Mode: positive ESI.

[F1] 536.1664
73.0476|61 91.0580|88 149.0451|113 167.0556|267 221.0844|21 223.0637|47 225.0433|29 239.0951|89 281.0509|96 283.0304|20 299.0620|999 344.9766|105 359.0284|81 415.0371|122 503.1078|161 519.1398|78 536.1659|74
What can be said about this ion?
Likely siloxane background ion. Retention time: 43.6 min.

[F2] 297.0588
59.9910|23 72.0816|27 88.0222|187[C3H6NS+] 100.0763|53[C5H10NO+ (loss of C4H7NO4S2)] 116.0533|999[C5H10NS+ (loss of C4H7NO5S)] 148.0251|238
Best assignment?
Tentative composition C9H17N2O5S2+. A better scan would help confirm this. Retention time: 43.6 min.

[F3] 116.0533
57.0707|81[C4H9+ (loss of CHNS)] 58.0660|140[C3H8N+ (loss of C2H2S)] 59.9911|485[CH2NS+ (loss of C4H8)] 60.0452|999 70.0659|27 72.0815|51[C4H10N+ (loss of CS)] 88.0222|823[C3H6NS+ (loss of C2H4)] 98.0971|35 116.0533|65[C5H10NS+ precursor]
What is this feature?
Ion formula C5H10NS+; adduct and structure open. Retention time: 43.6 min.

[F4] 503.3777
57.0707|154[C4H9+] 69.0706|38 71.0863|193[C5H11+] 73.0292|214[C3H5O2+] 77.0063|29 83.0863|108[C6H11+] 85.1019|164[C6H13+] 97.1018|82[C7H13+] 105.0010|999[C3H5O2S+] 111.1173|49[C8H15+] 123.0115|93[C3H7O3S+] 245.1573|53[C13H25O2S+] 263.1680|38 273.1886|33 291.1992|30 317.1786|63[C16H29O4S+ (loss of C12H26O)] 345.2099|62[C18H33O4S+ (loss of C10H22O)] 503.3778|152[C28H55O5S+ precursor]
What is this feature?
Likely formula C28H54O5S ([M+H]+, ion C28H55O5S+). Likely class: Carboxylic acids and derivatives. Retention time: 43.7 min.

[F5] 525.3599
235.1668|16[C13H24NaO2+] 263.1990|16[C15H28NaO2+] 285.1498|385 313.1812|371[C15H30NaO3S+] 525.3594|999[C28H54NaO5S+ precursor]
What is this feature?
Tentative composition C28H54NaO5S+. Retention time: 43.7 min.

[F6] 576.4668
57.0707|183[C4H9+] 69.0706|50[C5H9+] 71.0863|208[C5H11+] 73.0292|183[C3H5O2+] 77.0063|27 83.0862|53[C6H11+] 85.1018|164[C6H13+] 97.1018|124[C7H13+] 99.1174|23 105.0010|999[C3H5O2S+] 111.1173|112[C8H15+] 123.0114|91[C3H7O3S+] 273.1885|106[C15H29O2S+] 291.1991|77[C15H31O3S+] 345.2098|155 531.4086|626[C30H59O5S+ (loss of C2H7N)]
What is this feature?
Likely formula C32H62O5S ([M+NH4]+, ion C32H66NO5S+). Likely class: Carboxylic acids and derivatives. Retention time: 43.8 min.
Ranked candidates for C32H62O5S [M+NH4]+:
  CCCCCCCCCCCCCCOC(=O)CCS(=O)CCC(=O)OCCCCCCCCCCCC (in silico) 20%
  other 80%

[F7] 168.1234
82.9455|21 89.0604|999[C4H9O2+ (*CCOCCO)] 107.0708|56[C4H11O3+ (*OCCOCCO)] 133.0863|119[C6H13O3+ (loss of H2O + NH3)] 151.0968|625[C6H15O4+ (loss of NH3)]
What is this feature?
[M+NH4]+ of C6H14O4, probably Triethylene glycol, OCCOCCOCCO. Likely class: Organooxygen compounds. Retention time: 43.8 min.
Ranked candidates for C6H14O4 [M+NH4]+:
  Triethylene glycol, OCCOCCOCCO 81%
  other 19%

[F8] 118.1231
58.0659|19[C3H8N+ (loss of C3H8O)] 59.0738|16 72.0815|113[C4H10N+ (loss of C2H6O)] 74.0972|37[C4H12N+ (loss of C2H4O)] 100.1126|319[C6H14N+ (loss of H2O)] 118.1230|999[C6H16NO+ precursor]
Identity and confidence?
[M+H]+ of C6H15NO, probably N,N-Diethylethanolamine, CCN(CC)CCO. Retention time: 43.8 min.
Ranked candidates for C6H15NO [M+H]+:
  N,N-Diethylethanolamine, CCN(CC)CCO 89%
  other 11%

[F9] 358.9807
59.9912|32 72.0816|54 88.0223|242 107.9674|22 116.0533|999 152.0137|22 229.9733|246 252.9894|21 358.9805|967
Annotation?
Probably not a sample metabolite as such: aluminium adduct ion, AlC15H8O7S+. Retention time: 44.0 min.

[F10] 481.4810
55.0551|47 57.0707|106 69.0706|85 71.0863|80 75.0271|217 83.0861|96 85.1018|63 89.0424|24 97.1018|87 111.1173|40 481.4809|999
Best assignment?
Low-mass fragments fit 111.1173 C8H15+, 97.1018 C7H13+, 83.0861 C6H11+. Retention time: 44.1 min.

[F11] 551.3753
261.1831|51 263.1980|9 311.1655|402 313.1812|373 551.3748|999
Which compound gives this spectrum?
Ranked ion formulas (unconfirmed): C30H56NaO5S+ (96% of fragment height). Retention time: 44.1 min.

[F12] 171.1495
55.0552|18 72.0452|280[C3H6NO+ (loss of C6H13N)] 72.0815|20 83.0861|56[C6H11+ (loss of C3H8N2O)] 89.0716|525[C3H9N2O+ (loss of C6H10)] 100.1127|30[C6H14N+ (loss of C3H5NO)] 130.1593|94 171.1494|999[C9H19N2O+ precursor]
Best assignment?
[M+H]+ of C9H18N2O; best candidate, uncertain: 3-Cyclohexyl-1,1-dimethylurea, CN(C)C(=O)NC1CCCCC1. Retention time: 44.2 min.
Ranked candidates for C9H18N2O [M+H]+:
  3-Cyclohexyl-1,1-dimethylurea, CN(C)C(=O)NC1CCCCC1 53%
  other 47%

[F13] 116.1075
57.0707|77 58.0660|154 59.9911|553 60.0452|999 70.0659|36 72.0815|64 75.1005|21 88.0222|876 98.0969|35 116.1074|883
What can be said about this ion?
Ion formula C6H14NO+; adduct and structure open. Retention time: 44.3 min.

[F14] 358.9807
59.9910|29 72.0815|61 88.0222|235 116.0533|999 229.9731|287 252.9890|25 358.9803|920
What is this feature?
Probably not a sample metabolite as such: aluminium adduct ion, AlC15H8O7S+. Retention time: 44.5 min.

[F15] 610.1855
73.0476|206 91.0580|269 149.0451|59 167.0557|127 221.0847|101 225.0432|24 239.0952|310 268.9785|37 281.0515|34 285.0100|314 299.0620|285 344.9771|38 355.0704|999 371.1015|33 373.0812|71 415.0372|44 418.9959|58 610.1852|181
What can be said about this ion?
Likely siloxane background ion. Retention time: 44.5 min.

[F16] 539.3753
249.1831|19[C14H26NaO2+] 263.1985|16[C15H28NaO2+] 299.1654|385[C14H28NaO3S+] 313.1810|382[C15H30NaO3S+] 539.3749|999[C29H56NaO5S+ precursor]
Best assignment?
Likely formula C29H56O5S ([M+Na]+, ion C29H56NaO5S+). This ion alone may not settle the call. Retention time: 44.5 min.

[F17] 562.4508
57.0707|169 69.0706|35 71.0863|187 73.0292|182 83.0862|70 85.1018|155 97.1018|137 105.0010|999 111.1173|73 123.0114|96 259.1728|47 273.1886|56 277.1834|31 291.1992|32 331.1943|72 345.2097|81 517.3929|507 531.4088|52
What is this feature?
Mass differences fit C2H7N to 517.3929. Low-mass fragments fit 111.1173 C8H15+, 97.1018 C7H13+. Retention time: 44.5 min.

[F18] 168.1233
82.9454|25 89.0603|999[C4H9O2+ (*CCOCCO)] 107.0707|51[C4H11O3+ (*OCCOCCO)] 133.0861|103[C6H13O3+ (loss of H2O + NH3)] 151.0966|561[C6H15O4+ (loss of NH3)]
What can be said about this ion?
[M+NH4]+ of C6H14O4, probably Triethylene glycol, OCCOCCOCCO. Likely class: Organooxygen compounds. Retention time: 44.5 min.
Ranked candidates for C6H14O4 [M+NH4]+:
  Triethylene glycol, OCCOCCOCCO 81%
  other 19%

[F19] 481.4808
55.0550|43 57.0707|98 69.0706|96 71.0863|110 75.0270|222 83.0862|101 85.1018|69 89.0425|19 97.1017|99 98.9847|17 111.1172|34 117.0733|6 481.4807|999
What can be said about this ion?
Low-mass fragments fit 111.1172 C8H15+, 97.1017 C7H13+, 85.1018 C6H13+. Retention time: 44.6 min.

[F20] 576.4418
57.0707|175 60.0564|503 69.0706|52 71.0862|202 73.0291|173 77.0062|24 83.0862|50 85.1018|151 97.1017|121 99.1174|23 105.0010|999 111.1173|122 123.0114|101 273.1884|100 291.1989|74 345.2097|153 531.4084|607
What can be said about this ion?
Low-mass fragments fit 111.1173 C8H15+, 97.1017 C7H13+, 85.1018 C6H13+. Retention time: 44.6 min.

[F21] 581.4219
263.1978|23[C15H28NaO2+] 291.2299|17 313.1810|420 341.2124|374[C17H34NaO3S+] 581.4217|999[C32H62NaO5S+ precursor]
Best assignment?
Likely formula C32H62O5S ([M+Na]+, ion C32H62NaO5S+). Likely class: Carboxylic acids and derivatives. This ion alone may not settle the call. Retention time: 44.6 min.

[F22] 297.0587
59.9910|22 72.0815|26 88.0222|184[C3H6NS+] 100.0762|59[C5H10NO+ (loss of C4H7NO4S2)] 116.0533|999[C5H10NS+ (loss of C4H7NO5S)] 148.0251|229
What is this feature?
Tentative composition C9H17N2O5S2+. A better scan would help confirm this. Retention time: 44.7 min.

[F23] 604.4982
57.0707|197[C4H9+] 69.0706|54[C5H9+] 71.0863|228[C5H11+] 73.0291|153[C3H5O2+] 74.0971|850 83.0861|68[C6H11+] 85.1018|187[C6H13+] 97.1018|128[C7H13+] 105.0010|999[C3H5O2S+] 111.1172|92[C8H15+] 123.0114|88[C3H7O3S+] 125.1328|35 273.1884|55[C15H29O2S+] 345.2101|75 373.2412|68 481.4808|86[C32H65S+ (loss of C2H5NO5)] 531.4100|38 559.4396|511[C32H63O5S+ (loss of C2H7N)]
Which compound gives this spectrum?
Tentative composition C34H70NO5S+. Retention time: 44.7 min.

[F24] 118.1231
58.0659|25[C3H8N+ (loss of C3H8O)] 59.0738|19 72.0816|106[C4H10N+ (loss of C2H6O)] 74.0972|34[C4H12N+ (loss of C2H4O)] 90.0181|7 90.0919|7 100.1127|329[C6H14N+ (loss of H2O)] 118.1231|999[C6H16NO+ precursor]
What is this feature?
[M+H]+ of C6H15NO, probably N,N-Diethylethanolamine, CCN(CC)CCO. Likely class: Organonitrogen compounds. Retention time: 44.8 min.
Ranked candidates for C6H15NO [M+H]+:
  N,N-Diethylethanolamine, CCN(CC)CCO 89%
  other 11%

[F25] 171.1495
72.0451|268[C3H6NO+ (loss of C6H13N)] 83.0861|66[C6H11+ (loss of C3H8N2O)] 89.0716|553[C3H9N2O+ (loss of C6H10)] 100.1124|26[C6H14N+ (loss of C3H5NO)] 130.1595|92 171.1494|999[C9H19N2O+ precursor]
Which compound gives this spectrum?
[M+H]+ of C9H18N2O; best candidate, uncertain: 3-Cyclohexyl-1,1-dimethylurea, CN(C)C(=O)NC1CCCCC1. Retention time: 44.9 min.
Ranked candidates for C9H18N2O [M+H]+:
  3-Cyclohexyl-1,1-dimethylurea, CN(C)C(=O)NC1CCCCC1 53%
  other 47%

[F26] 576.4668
57.0707|164[C4H9+] 69.0706|58[C5H9+] 71.0863|198[C5H11+] 73.0292|179[C3H5O2+] 77.0063|23 83.0862|50[C6H11+] 85.1018|170[C6H13+] 97.1018|124[C7H13+] 99.1175|27 105.0010|999[C3H5O2S+] 111.1173|106[C8H15+] 123.0114|98[C3H7O3S+] 273.1885|107[C15H29O2S+] 291.1993|77[C15H31O3S+] 345.2098|158 531.4087|594[C30H59O5S+ (loss of C2H7N)]
What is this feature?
Likely formula C32H62O5S ([M+NH4]+, ion C32H66NO5S+). Likely class: Carboxylic acids and derivatives. Retention time: 44.9 min.
Ranked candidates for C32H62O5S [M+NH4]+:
  CCCCCCCCCCCCCCOC(=O)CCS(=O)CCC(=O)OCCCCCCCCCCCC (in silico) 20%
  other 80%

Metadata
Source: Piper sarmentosum
MS platform: Q Exactive
Material: stem
Title: Chemotyping of leaf and stem of 5 species of the genus Piper
